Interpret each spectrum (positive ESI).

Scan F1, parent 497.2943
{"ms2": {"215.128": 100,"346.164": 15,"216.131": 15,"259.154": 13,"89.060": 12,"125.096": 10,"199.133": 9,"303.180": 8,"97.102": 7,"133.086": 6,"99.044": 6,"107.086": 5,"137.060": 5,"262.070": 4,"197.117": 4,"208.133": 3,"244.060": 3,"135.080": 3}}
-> C23H45O11+; most likely C23H44O11 as [M+H]+. No structure assigned. Confidence 0.82. Elutes at 3.4 min.
Chance of each structure for C23H44O11 [M+H]+: 0.08 O=C(CCCCCCCC(=O)OCCOCCOCCOCCO)OCCOCCOCCO (in silico); 0.05 O=C(O)CCCCCCCC(=O)OCCOCCOCCOCCOCCOCCOCCO (in silico); 0.87 other
Peak assignments: 89.060 C4H9O2+; 97.102 C7H13+; 99.044 C5H7O2+; 107.086 C8H11+; 125.096 C8H13O+; 133.086 C6H13O3+; 137.060 C8H9O2+; 199.133 C11H19O3+; 215.128 C11H19O4+; 259.154 C13H23O5+; 303.180 C15H27O6+ loss of C8H18O5

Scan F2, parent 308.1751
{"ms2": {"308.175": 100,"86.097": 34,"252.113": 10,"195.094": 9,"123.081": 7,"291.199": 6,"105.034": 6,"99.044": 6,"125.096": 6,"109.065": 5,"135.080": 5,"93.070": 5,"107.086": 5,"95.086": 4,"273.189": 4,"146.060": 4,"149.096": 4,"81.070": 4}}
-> Losses from the precursor: C4H8 to 252.113. Low-mass fragments fit 149.096 C10H13O+, 135.080 C9H11O+, 125.096 C8H13O+, 123.081 C8H11O+, 109.065 C7H9O+, 107.086 C8H11+, 99.044 C5H7O2+, 95.086 C7H11+, 93.070 C7H9+, 86.097 C5H12N+, 81.070 C6H9+. Candidate ion formulas, none certain: C19H22N3O+, score 0.28. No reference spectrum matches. Elutes at 3.4 min.

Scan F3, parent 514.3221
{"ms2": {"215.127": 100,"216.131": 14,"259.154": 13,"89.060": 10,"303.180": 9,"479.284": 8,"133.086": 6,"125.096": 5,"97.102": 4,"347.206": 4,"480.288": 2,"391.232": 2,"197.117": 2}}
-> C23H48NO11+; most likely C23H44O11 as [M+NH4]+. No structure assigned. Confidence 0.87. Elutes at 3.4 min.
Chance of each structure for C23H44O11 [M+NH4]+: 0.15 O=C(O)CCCCCCCC(=O)OCCOCCOCCOCCOCCOCCOCCO (in silico); 0.07 O=C(CCCCCCCC(=O)OCCOCCOCCOCCO)OCCOCCOCCO (in silico); 0.78 other
Peak assignments: 89.060 C4H9O2+; 97.102 C7H13+; 125.096 C8H13O+; 133.086 C6H13O3+; 215.127 C11H19O4+; 259.154 C13H23O5+; 479.284 C23H43O10+ loss of H2O + NH3

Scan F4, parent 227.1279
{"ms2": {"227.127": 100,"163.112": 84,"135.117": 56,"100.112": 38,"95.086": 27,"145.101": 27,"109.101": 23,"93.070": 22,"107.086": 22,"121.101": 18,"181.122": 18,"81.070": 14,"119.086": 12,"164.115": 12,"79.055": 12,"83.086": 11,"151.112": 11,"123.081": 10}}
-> C12H19O4+; most likely C12H18O4 as [M+H]+. No structure assigned. Confidence 0.86. Elutes at 3.4 min.
Peak assignments: 79.055 C6H7+ loss of C6H12O4; 81.070 C6H9+ loss of C6H10O4; 83.086 C6H11+ loss of C6H8O4; 93.070 C7H9+ loss of C5H10O4; 95.086 C7H11+ loss of C5H8O4; 107.086 C8H11+ loss of C4H8O4; 109.101 C8H13+ loss of C4H6O4; 119.086 C9H11+ loss of C3H8O4; 121.101 C9H13+ loss of C3H6O4; 123.081 C8H11O+ loss of C4H8O3; 135.117 C10H15+ loss of C2H4O4; 145.101 C11H13+ loss of CH6O4; 151.112 C10H15O+ loss of C2H4O3; 163.112 C11H15O+ loss of CH2O2 + H2O; 181.122 C11H17O2+ loss of CH2O2; 227.127 precursor

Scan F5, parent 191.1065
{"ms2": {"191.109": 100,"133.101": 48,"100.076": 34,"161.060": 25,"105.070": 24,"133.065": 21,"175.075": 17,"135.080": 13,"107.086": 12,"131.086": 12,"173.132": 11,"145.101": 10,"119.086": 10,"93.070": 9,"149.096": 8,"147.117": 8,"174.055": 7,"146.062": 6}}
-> Losses from the precursor: C2H2O to 149.096, CO2 to 147.117, CH2O2 to 145.101, C2H4O2 to 131.086. Low-mass fragments fit 147.117 C11H15+, 145.101 C11H13+, 135.080 C9H11O+, 133.101 C10H13+, 131.086 C10H11+, 119.086 C9H11+, 107.086 C8H11+, 105.070 C8H9+, 93.070 C7H9+. No formula scored well. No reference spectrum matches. Elutes at 3.4 min.

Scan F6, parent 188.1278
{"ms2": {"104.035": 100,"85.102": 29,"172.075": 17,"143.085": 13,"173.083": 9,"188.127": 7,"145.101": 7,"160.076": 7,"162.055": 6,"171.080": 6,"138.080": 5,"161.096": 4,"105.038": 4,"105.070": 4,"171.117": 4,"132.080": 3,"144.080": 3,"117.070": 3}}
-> C9H18NO3+; most likely C9H17NO3 as [M+H]+. No structure assigned. Class: Carboxylic acids and derivatives. Confidence 0.83. Elutes at 3.4 min.
Peak assignments: 85.102 C6H13+ loss of C3H5NO3; 104.035 C3H6NO3+ loss of C6H12; 188.127 precursor

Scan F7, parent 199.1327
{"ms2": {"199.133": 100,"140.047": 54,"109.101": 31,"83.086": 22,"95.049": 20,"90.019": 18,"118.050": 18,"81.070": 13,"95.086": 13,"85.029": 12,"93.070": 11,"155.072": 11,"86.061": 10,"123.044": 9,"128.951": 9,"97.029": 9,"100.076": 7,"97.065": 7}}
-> C11H19O3+; most likely C11H18O3 as [M+H]+. No structure assigned. Confidence 0.88. Elutes at 3.4 min.
Peak assignments: 81.070 C6H9+ loss of C5H10O3; 83.086 C6H11+ loss of C5H8O3; 85.029 C4H5O2+ loss of C7H14O; 93.070 C7H9+ loss of C4H10O3; 95.049 C6H7O+ loss of C5H12O2; 95.086 C7H11+ loss of C4H8O3; 97.029 C5H5O2+ loss of C6H14O; 97.065 C6H9O+ loss of C5H10O2; 109.101 C8H13+ loss of C3H6O3; 199.133 precursor

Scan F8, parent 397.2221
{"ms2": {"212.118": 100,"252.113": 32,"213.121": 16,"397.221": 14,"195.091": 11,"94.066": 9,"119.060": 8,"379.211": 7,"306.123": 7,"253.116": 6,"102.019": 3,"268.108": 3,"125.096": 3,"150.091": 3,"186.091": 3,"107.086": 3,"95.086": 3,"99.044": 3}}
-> Low-mass fragments fit 119.060 C7H7N2+, 94.066 C6H8N+. No formula scored well. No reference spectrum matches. Elutes at 3.4 min.

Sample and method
Species named by the depositors: Bike
Acquired on: Q Exactive
Study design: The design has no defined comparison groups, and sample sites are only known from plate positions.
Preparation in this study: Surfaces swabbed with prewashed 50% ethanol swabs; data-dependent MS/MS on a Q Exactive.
Extract: 50% ethanol swab
Material: swab of bike, helmet or lock surface
Setting: bike and helmet surfaces
Title: Wide MS Course Human Habitat Group 1
